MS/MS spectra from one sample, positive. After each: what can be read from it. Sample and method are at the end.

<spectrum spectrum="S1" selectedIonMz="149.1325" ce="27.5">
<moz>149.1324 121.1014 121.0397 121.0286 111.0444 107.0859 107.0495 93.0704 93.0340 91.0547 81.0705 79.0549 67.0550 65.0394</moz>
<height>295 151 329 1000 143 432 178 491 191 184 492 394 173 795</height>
<label>"precursor" "C9H13+ (C2H4 lost)" "" "" "" "C8H11+ (C3H6 lost)" "" "C7H9+ (C4H8 lost)" "" "C7H7+ (C4H10 lost)" "C6H9+ (C5H8 lost)" "C6H7+ (C5H10 lost)" "C5H7+ (C6H10 lost)" "C5H5+ (C6H12 lost)"</label>
</spectrum>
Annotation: Composition C11H17+; not identified further. (p = 1.00).

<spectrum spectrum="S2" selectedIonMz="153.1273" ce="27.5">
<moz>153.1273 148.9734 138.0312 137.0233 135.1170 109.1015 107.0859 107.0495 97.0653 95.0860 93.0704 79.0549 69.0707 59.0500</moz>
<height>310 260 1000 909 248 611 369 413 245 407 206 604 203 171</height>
<label>"precursor" "" "" "" "C10H15+ (H2O lost)" "C8H13+ (C2H4O lost)" "C8H11+ (C2H6O lost)" "" "C6H9O+ (C4H8 lost)" "C7H11+ (C3H6O lost)" "C7H9+ (C3H8O lost)" "C6H7+ (C4H10O lost)" "C5H9+ (C5H8O lost)" "C3H7O+ (C7H10 lost)"</label>
</spectrum>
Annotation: Composition C10H17O+; not identified further. (p = 1.00).
Ranked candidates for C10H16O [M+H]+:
- Pulegone, CC(C)=C1CCC(C)CC1=O, p=0.24
- Perillyl alcohol, C=C(C)C1CC=C(CO)CC1, p=0.12
- dihydrocarvone, C=C(C)C1CCC(C)C(=O)C1, p=0.08
- none of these, p=0.56

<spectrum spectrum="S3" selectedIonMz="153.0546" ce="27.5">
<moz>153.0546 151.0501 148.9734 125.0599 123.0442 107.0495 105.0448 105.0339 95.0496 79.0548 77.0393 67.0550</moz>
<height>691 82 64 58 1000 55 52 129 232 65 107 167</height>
<label>"" "" "" "C7H9O2+ (CO lost)" "C7H7O2+ (CH2O lost)" "C7H7O+ (CH2O2 lost)" "" "C7H5O+ (CH4O2 lost)" "C6H7O+ (C2H2O2 lost)" "C6H7+ (C2H2O3 lost)" "C6H5+ (C2H4O3 lost)" "C5H7+ (C3H2O3 lost)"</label>
</spectrum>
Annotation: Likely formula C8H8O3 ([M+H]+, ion C8H9O3+). (p = 0.81).
